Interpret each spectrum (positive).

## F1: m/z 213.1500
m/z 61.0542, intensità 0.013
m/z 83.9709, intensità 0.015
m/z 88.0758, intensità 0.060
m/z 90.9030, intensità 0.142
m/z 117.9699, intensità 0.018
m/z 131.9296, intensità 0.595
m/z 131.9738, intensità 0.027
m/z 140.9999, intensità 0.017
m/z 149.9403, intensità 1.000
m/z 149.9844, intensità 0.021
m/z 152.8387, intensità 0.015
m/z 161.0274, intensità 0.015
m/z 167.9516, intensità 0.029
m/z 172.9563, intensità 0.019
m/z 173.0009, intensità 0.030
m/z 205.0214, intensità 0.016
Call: Likely inorganic or metal-containing ion. Estimated probability 0.80. RT 2.2 min.

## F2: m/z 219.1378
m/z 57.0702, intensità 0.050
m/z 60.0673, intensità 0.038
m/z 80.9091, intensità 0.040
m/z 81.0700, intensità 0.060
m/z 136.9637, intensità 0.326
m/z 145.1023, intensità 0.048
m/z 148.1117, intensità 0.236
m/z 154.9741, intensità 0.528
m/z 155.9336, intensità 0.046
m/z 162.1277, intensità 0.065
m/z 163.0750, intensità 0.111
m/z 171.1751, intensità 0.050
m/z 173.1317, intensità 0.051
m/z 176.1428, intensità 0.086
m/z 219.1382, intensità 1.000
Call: Best ion formula, uncertain: C14H19O2+. A better scan would help confirm this. RT 2.4 min.

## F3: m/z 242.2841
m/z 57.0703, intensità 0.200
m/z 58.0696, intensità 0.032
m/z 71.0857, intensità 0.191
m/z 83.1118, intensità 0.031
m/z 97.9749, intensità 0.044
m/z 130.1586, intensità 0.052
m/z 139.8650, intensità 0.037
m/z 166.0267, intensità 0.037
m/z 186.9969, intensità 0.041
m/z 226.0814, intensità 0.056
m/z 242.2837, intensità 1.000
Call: The ion is C16H36N+. Class: Organonitrogen compounds. A better scan would help confirm this. Estimated probability 0.98. RT 2.4 min.
Assigned peaks: 57.0703 C4H9+; 71.0857 C5H11+; 130.1586 C8H20N+; 242.2837 C16H36N+ precursor

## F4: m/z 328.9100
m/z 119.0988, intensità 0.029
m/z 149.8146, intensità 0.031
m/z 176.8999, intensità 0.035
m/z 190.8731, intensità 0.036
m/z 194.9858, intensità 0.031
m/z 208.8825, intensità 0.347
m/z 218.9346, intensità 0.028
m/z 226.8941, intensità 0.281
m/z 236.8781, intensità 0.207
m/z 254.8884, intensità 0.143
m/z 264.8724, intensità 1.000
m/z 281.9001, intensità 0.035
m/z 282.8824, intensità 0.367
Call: Likely inorganic or metal-containing ion. Estimated probability 0.80. RT 2.4 min.

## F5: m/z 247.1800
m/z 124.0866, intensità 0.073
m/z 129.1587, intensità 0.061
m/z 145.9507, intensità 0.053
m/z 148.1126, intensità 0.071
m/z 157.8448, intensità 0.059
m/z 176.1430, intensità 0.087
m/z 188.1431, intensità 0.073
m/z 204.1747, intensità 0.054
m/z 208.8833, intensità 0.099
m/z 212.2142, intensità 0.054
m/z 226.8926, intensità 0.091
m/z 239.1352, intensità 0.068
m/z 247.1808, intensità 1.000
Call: Best ion formula, uncertain: C15H23N2O+. This ion alone may not settle the call. RT 2.5 min.

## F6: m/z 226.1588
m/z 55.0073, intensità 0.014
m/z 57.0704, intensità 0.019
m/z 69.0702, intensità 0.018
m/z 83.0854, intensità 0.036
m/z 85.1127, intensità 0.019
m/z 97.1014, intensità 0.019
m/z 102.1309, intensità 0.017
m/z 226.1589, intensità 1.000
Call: Best ion formula, uncertain: C16H20N+. Estimated probability 0.85. RT 2.6 min.
Assigned peaks: 57.0704 C4H9+; 69.0702 C5H9+; 83.0854 C6H11+; 97.1014 C7H13+; 226.1589 C16H20N+ precursor

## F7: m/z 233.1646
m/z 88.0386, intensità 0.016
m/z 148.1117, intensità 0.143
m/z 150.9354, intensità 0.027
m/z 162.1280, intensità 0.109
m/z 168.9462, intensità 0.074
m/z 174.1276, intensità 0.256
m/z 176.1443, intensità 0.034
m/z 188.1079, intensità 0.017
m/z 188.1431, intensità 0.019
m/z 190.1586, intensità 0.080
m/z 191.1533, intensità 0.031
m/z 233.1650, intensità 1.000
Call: C14H21N2O+; most likely C14H20N2O as [M+H]+. No structure assigned. Estimated probability 0.79. RT 2.6 min.
Assigned peaks: 148.1117 C10H14N+ (C4H7NO lost); 162.1280 C11H16N+ (C3H5NO lost); 174.1276 C12H16N+ (C2H5NO lost); 176.1443 C12H18N+ (C2H3NO lost); 188.1079 C12H14NO+ (C2H7N lost); 188.1431 C13H18N+ (CH3NO lost); 190.1586 C13H20N+ (HNCO lost); 191.1533 C12H19N2+ (C2H2O lost); 233.1650 C14H21N2O+ precursor

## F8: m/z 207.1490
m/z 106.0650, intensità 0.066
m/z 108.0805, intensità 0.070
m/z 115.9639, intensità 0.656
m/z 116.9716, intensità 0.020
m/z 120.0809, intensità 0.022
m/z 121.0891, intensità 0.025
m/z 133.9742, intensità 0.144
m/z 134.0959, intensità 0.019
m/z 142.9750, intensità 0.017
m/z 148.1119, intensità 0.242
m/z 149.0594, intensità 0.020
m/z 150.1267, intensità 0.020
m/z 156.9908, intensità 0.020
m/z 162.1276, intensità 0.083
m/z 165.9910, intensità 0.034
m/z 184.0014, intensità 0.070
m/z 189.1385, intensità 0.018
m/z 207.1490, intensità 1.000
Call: Best ion formula, uncertain: C12H19N2O+. RT 2.6 min.

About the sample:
Acquired on: Q Exactive
Run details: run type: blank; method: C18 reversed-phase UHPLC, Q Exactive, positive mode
Data set: SEED - Rat Cecum
